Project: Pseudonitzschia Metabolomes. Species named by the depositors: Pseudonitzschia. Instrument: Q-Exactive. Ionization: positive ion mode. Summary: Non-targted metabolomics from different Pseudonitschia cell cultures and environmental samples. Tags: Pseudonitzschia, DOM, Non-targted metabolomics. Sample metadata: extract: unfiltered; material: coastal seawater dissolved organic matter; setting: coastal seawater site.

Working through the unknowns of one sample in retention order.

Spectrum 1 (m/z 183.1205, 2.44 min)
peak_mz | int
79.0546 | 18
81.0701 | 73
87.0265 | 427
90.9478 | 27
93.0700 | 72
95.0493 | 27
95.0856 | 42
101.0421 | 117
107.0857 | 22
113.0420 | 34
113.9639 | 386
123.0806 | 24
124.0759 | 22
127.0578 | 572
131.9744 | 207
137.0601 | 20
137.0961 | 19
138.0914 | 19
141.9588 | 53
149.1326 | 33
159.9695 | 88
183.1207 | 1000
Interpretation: Small ions: 149.1326 C11H17+, 95.0856 C7H11+, 93.0700 C7H9+, 81.0701 C6H9+.

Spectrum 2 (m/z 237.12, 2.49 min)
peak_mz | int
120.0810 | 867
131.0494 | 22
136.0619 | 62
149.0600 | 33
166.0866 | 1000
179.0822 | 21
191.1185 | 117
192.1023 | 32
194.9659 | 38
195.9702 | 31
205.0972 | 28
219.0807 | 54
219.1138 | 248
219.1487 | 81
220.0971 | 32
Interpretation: Small ions: 136.0619 C5H6N5+.

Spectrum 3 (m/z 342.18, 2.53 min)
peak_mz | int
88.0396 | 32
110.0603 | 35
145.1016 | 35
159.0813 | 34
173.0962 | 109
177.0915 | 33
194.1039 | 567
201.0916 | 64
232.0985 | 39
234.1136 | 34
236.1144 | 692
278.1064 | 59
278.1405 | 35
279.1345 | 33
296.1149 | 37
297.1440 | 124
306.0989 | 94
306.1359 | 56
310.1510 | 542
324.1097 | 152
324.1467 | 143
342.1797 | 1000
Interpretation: Small ions: 145.1016 C11H13+, 110.0603 C6H8NO+.

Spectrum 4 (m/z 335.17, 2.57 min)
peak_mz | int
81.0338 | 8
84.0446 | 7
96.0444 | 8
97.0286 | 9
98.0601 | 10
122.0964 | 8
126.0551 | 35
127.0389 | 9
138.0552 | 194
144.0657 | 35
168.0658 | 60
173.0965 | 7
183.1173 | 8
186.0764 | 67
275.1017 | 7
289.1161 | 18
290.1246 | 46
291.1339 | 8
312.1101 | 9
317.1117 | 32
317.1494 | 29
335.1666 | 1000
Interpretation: Small ions: 168.0658 C8H10NO3+, 144.0657 C6H10NO3+, 138.0552 C7H8NO2+, 126.0551 C6H8NO2+.

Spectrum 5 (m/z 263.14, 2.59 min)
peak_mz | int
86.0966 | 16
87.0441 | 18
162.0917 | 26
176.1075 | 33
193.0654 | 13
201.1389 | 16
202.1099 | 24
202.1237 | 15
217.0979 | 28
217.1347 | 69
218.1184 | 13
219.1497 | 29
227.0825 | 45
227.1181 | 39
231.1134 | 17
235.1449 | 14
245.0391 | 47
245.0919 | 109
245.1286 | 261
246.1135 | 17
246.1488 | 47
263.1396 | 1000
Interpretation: Small ions: 87.0441 C4H7O2+, 86.0966 C5H12N+.

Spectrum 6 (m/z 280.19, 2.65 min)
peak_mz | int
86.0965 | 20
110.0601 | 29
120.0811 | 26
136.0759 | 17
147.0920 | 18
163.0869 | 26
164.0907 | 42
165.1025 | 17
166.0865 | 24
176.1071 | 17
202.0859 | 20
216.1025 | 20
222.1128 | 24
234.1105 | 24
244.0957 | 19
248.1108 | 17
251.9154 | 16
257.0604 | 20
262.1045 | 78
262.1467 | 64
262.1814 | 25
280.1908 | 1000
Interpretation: Small ions: 136.0759 C8H10NO+, 120.0811 C8H10N+, 110.0601 C6H8NO+, 86.0965 C5H12N+.

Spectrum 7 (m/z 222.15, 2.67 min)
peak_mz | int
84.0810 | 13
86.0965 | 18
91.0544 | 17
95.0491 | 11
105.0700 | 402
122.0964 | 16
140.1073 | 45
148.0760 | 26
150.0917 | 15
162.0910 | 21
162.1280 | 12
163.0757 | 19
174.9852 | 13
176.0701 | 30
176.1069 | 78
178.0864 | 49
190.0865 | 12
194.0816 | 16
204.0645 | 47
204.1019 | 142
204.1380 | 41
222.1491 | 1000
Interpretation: Small ions: 140.1073 C8H14NO+, 105.0700 C8H9+.

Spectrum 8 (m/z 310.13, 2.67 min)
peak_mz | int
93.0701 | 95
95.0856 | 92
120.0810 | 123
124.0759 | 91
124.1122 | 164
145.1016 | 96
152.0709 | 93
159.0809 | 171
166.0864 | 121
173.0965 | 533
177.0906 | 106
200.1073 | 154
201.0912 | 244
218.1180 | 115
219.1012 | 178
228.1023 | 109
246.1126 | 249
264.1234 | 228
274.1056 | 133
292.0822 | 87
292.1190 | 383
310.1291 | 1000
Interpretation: Small ions: 152.0709 C8H10NO2+, 145.1016 C11H13+, 124.1122 C8H14N+, 124.0759 C7H10NO+, 120.0810 C8H10N+, 95.0856 C7H11+, 93.0701 C7H9+.

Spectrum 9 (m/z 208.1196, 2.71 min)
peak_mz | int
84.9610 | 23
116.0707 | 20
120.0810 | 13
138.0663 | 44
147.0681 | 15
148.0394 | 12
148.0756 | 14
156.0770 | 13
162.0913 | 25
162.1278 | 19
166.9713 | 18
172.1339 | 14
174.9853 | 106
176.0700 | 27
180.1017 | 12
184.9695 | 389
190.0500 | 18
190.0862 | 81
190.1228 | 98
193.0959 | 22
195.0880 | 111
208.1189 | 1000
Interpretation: Small ions: 138.0663 C6H8N3O+, 116.0707 C5H10NO2+.

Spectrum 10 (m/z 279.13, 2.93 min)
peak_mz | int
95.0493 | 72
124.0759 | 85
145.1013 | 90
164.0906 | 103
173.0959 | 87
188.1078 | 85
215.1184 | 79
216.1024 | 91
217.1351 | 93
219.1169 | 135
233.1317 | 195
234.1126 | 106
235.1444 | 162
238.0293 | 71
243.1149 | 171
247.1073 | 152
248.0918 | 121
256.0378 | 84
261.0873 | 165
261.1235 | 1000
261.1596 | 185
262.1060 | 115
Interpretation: Small ions: 124.0759 C7H10NO+, 95.0493 C6H7O+.

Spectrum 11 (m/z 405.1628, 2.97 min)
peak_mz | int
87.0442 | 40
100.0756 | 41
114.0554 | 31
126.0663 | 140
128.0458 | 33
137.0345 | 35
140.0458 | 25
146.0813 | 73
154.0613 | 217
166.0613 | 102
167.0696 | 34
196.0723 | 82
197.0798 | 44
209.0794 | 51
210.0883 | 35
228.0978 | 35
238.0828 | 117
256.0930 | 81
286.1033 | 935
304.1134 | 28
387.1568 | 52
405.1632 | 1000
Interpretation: Small ions: 154.0613 C6H8N3O2+, 146.0813 C6H12NO3+, 126.0663 C5H8N3O+.

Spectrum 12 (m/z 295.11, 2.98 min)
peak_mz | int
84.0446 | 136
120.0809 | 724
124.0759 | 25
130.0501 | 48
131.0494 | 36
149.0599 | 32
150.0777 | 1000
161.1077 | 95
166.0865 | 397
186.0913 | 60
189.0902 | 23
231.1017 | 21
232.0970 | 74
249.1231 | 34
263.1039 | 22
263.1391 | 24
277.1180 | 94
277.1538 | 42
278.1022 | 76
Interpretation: Small ions: 161.1077 C10H13N2+, 150.0777 C6H8N5+, 120.0809 C8H10N+, 84.0446 C4H6NO+.

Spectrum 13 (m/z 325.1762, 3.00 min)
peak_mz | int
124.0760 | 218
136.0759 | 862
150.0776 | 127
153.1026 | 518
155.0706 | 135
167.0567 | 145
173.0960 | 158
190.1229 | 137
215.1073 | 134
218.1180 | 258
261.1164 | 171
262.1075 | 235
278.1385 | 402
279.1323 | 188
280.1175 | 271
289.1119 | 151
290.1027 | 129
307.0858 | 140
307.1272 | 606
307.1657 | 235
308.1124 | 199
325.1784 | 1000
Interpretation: Small ions: 155.0706 C8H11O3+, 153.1026 C8H13N2O+, 150.0776 C6H8N5+, 136.0759 C8H10NO+, 124.0760 C7H10NO+.

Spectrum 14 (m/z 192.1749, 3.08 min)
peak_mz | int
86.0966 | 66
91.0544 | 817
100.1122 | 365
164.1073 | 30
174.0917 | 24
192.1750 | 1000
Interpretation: Small ions: 100.1122 C6H14N+, 91.0544 C7H7+, 86.0966 C5H12N+.

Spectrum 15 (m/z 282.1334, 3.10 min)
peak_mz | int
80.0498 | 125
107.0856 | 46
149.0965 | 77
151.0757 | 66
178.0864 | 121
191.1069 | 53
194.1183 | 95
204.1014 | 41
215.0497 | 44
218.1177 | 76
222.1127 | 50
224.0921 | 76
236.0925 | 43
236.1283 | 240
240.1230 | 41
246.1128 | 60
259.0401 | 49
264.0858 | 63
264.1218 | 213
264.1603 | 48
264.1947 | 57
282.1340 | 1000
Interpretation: Small ions: 149.0965 C10H13O+, 107.0856 C8H11+, 80.0498 C5H6N+.

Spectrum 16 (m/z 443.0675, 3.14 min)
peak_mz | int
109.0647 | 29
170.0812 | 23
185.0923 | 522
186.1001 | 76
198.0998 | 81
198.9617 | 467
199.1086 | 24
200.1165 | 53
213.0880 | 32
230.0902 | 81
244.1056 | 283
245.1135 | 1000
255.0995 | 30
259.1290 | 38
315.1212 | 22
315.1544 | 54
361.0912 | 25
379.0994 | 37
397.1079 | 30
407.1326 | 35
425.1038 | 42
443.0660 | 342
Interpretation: No annotation.

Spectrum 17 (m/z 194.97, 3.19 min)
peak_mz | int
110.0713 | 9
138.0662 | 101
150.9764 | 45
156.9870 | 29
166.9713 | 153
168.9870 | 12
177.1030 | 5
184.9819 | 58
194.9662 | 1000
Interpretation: Reads as inorganic or metal-containing ion. Confidence 0.80.

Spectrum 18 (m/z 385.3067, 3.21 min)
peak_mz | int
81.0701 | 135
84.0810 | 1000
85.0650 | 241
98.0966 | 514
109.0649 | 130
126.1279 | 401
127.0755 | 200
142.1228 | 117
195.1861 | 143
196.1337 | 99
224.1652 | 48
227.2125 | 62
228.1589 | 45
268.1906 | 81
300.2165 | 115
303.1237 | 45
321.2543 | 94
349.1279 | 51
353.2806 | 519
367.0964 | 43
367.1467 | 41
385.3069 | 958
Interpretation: Small ions: 142.1228 C8H16NO+, 127.0755 C7H11O2+, 126.1279 C8H16N+, 109.0649 C7H9O+, 98.0966 C6H12N+, 85.0650 C5H9O+, 84.0810 C5H10N+, 81.0701 C6H9+.

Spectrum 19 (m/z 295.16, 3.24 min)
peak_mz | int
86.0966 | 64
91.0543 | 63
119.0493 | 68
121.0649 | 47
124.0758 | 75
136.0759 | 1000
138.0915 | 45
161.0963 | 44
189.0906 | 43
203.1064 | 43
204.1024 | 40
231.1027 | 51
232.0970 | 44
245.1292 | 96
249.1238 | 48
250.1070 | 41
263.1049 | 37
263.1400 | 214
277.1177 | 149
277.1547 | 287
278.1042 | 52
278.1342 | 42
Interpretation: Small ions: 136.0759 C8H10NO+, 124.0758 C7H10NO+, 91.0543 C7H7+, 86.0966 C5H12N+.

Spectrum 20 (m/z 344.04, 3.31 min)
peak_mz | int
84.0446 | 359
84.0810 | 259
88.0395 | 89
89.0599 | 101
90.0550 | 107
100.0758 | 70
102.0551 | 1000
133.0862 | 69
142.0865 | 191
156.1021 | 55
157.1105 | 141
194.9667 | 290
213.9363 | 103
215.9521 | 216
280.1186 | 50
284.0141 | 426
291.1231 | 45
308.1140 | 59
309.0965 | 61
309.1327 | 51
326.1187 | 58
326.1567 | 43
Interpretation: Small ions: 142.0865 C7H12NO2+, 133.0862 C6H13O3+, 102.0551 C4H8NO2+, 100.0758 C5H10NO+, 90.0550 C3H8NO2+, 89.0599 C4H9O2+, 88.0395 C3H6NO2+, 84.0810 C5H10N+, 84.0446 C4H6NO+.

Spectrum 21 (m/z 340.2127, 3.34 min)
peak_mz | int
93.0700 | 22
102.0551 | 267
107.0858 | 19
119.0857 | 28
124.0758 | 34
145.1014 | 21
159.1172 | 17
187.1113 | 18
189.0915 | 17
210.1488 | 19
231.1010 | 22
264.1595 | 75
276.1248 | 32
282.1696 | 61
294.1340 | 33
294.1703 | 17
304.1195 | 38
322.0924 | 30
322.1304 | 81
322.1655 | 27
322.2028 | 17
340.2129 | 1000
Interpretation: Small ions: 159.1172 C12H15+, 145.1014 C11H13+, 124.0758 C7H10NO+, 119.0857 C9H11+, 107.0858 C8H11+, 102.0551 C4H8NO2+, 93.0700 C7H9+.

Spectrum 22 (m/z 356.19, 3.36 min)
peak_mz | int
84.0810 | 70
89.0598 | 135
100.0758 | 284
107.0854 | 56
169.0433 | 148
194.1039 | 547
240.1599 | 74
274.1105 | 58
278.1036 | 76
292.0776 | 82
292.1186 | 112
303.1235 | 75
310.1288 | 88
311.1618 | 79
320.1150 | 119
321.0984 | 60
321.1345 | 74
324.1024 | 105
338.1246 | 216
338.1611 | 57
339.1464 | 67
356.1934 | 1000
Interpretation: Small ions: 107.0854 C8H11+, 100.0758 C5H10NO+, 89.0598 C4H9O2+, 84.0810 C5H10N+.
